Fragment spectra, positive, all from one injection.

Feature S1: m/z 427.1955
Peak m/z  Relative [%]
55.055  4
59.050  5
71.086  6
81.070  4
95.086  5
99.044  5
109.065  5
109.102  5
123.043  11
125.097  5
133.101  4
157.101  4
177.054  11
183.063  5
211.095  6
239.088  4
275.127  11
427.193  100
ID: Fragments with one fitting formula: 133.101 C10H13+, 125.097 C8H13O+, 109.102 C8H13+, 109.065 C7H9O+, 99.044 C5H7O2+, 95.086 C7H11+, 81.070 C6H9+, 71.086 C5H11+, 59.050 C3H7O+. No confident formula. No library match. tR 215 s.

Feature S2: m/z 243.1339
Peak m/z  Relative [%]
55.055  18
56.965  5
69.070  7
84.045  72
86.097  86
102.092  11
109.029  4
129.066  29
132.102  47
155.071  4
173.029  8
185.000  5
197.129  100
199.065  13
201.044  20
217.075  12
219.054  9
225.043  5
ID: Ion C11H19N2O4+, likely [M+H]+ of C11H18N2O4; structure open. Likely class: Carboxylic acids and derivatives. tR 116 s.
Peak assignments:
- m/z 55.055 C4H7+
- m/z 69.070 C5H9+
- m/z 84.045 C4H6NO+
- m/z 86.097 C5H12N+
- m/z 102.092 C5H12NO+
- m/z 109.029 C6H5O2+
- m/z 129.066 C5H9N2O2+
- m/z 132.102 C6H14NO2+
- m/z 155.071 C8H11O3+ (C3H8N2O lost)
- m/z 197.129 C10H17N2O2+ (CH2O2 lost)
Chance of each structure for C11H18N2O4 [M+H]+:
- 3-(5-butan-2-yl-3,6-dioxopiperazin-2-yl)propanoic acid, CCC(C)C1NC(=O)C(CCC(=O)O)NC1=O 0.04
- PyroglutamylIsoleucine, CCC(C)C(NC(=O)C1CCC(=O)N1)C(=O)O 0.04
- Pyroglutamylleucine, CC(C)CC(NC(=O)C1CCC(=O)N1)C(=O)O 0.04
- other 0.88

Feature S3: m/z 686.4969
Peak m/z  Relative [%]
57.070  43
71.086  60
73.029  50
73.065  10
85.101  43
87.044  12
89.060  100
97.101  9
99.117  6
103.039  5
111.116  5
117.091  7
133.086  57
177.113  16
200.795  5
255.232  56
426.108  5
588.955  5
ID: Fragments with one fitting formula: 133.086 C6H13O3+, 117.091 C6H13O2+, 103.039 C4H7O3+, 99.117 C7H15+, 97.101 C7H13+, 89.060 C4H9O2+, 87.044 C4H7O2+, 85.101 C6H13+, 73.065 C4H9O+, 73.029 C3H5O2+, 71.086 C5H11+. Often a marker: 133.086 (polyethylene glycol unit), 89.060 (polyethylene glycol unit); isomers are possible. Candidate ion formulas, none certain: C34H73NO10P+ (80% of fragment height). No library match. tR 366 s.

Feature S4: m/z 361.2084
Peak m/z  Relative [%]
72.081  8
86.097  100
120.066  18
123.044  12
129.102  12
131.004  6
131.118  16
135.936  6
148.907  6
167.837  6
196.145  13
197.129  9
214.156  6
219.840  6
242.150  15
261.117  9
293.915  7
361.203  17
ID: Fragments with one fitting formula: 131.118 C6H15N2O+, 129.102 C6H13N2O+, 123.044 C7H7O2+, 120.066 C4H10NO3+, 86.097 C5H12N+, 72.081 C4H10N+. Often a marker: 86.097 (leucine or isoleucine immonium); isomers are possible. Candidate ion formulas, none certain: C15H29N4O6+ (67% of fragment height). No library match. tR 32 s.

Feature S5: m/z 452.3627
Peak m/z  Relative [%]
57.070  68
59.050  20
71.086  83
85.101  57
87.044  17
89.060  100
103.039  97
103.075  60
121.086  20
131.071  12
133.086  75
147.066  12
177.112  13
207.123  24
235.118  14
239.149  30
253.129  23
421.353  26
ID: Fragments with one fitting formula: 147.066 C6H11O4+, 133.086 C6H13O3+, 131.071 C6H11O3+, 121.086 C5H13O3+, 103.075 C5H11O2+, 103.039 C4H7O3+, 89.060 C4H9O2+, 87.044 C4H7O2+, 85.101 C6H13+, 71.086 C5H11+, 59.050 C3H7O+. Often a marker: 133.086 (polyethylene glycol unit), 89.060 (polyethylene glycol unit); isomers are possible. No confident formula. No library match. tR 352 s.

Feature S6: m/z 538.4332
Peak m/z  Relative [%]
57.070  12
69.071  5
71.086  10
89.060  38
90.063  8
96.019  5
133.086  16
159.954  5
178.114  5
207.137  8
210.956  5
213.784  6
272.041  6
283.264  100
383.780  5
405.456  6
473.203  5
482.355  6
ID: Fragments with one fitting formula: 133.086 C6H13O3+, 89.060 C4H9O2+, 71.086 C5H11+. Often a marker: 133.086 (polyethylene glycol unit), 89.060 (polyethylene glycol unit); isomers are possible. Candidate ion formulas, none certain: C28H60NO8+ (42% of fragment height). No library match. tR 402 s.

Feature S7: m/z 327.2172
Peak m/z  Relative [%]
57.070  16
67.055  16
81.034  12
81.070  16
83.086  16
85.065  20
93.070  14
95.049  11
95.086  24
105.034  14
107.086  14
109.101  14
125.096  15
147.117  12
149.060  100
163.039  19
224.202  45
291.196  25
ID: Ion C18H31O5+, likely [M+H]+ of C18H30O5; structure open. This scan alone may not settle the call. tR 229 s.
Peak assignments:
- m/z 57.070 C4H9+
- m/z 67.055 C5H7+
- m/z 81.034 C5H5O+
- m/z 81.070 C6H9+
- m/z 83.086 C6H11+
- m/z 85.065 C5H9O+
- m/z 93.070 C7H9+
- m/z 95.049 C6H7O+
- m/z 95.086 C7H11+
- m/z 105.034 C7H5O+
- m/z 107.086 C8H11+
- m/z 109.101 C8H13+
- m/z 125.096 C8H13O+
- m/z 147.117 C11H15+
- m/z 149.060 C9H9O2+
- m/z 163.039 C9H7O3+
- m/z 291.196 C18H27O3+ (2 H2O lost)

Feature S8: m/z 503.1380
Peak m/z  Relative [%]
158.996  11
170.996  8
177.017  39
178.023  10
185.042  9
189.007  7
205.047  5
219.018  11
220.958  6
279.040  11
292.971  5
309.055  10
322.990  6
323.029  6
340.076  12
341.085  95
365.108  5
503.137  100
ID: Ion C19H28NaO14+, likely [M+Na]+ of C19H28O14; structure open. Likely class: Organooxygen compounds. This scan alone may not settle the call. tR 18 s.
Peak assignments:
- m/z 185.042 C6H10NaO5+
- m/z 205.047 C9H10NaO4+
- m/z 340.076 C13H17NaO9+•
- m/z 341.085 C13H18NaO9+
- m/z 365.108 C14H21O11+
- m/z 503.137 C19H28NaO14+ (precursor)
Chance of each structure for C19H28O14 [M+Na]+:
- COc1cc(O)cc(OC2OC(CO)C(O)C(O)C2O)c1OC1OC(CO)C(O)C(O)C1O (in silico) 0.10
- COc1c(OC2OC(CO)C(O)C(O)C2O)ccc(OC2OC(CO)C(O)C(O)C2O)c1O (in silico) 0.04
- COc1cc(OC2OC(CO)C(O)C(O)C2O)cc(O)c1OC1OC(CO)C(O)C(O)C1O (in silico) 0.03
- other 0.83

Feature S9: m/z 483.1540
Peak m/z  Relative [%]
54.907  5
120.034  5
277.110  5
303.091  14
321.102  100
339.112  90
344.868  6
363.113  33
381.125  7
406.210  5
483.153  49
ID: Precursor loses C6H10O5 to 321.102, C6H12O6 to 303.091. Candidate ion formulas, none certain: C24H29NaO7P+ (79% of fragment height). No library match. tR 91 s.

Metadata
Organism: Homo sapiens
Mass spectrometer: Q Exactive
Study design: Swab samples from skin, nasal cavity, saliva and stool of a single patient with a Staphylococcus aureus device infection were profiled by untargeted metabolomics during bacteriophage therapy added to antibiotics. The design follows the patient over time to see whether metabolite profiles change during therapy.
Time: day 33
Treatment: bacteriophage therapy with antibiotics
Extract: ethanol-water (1:1)
Method: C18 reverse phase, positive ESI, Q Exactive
Material: skin swab
Clinical group: Staphylococcus aureus device infection
Title: Bacteriophage
Keywords: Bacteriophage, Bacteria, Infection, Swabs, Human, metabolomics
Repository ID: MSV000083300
